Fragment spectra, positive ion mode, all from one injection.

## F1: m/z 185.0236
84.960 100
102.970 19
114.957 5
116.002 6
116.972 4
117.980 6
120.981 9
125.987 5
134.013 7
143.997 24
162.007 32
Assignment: Probably not a sample metabolite as such: calcium adduct ion, CaC5H9N2O3+.

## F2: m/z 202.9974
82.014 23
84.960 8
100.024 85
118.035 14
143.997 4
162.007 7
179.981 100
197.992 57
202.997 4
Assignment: Probably not a sample metabolite as such: magnesium adduct ion, MgC4H7N2O4S+.

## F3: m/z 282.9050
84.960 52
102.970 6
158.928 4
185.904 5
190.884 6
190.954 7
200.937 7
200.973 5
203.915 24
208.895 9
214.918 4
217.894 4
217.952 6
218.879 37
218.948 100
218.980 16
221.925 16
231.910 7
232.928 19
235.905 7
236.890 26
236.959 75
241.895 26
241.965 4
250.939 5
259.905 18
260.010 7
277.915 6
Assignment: Reads as inorganic or metal-containing ion.

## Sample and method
Acquired on: Q Exactive
Preparation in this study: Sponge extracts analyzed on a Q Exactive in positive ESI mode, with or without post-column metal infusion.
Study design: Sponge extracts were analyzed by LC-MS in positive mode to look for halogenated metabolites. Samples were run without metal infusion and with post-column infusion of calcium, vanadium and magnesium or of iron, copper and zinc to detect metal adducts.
Material: sponge extract
Method: positive mode, V/Ca/Mg infusion
Data set: 06102022 QE pos-mode
Accession: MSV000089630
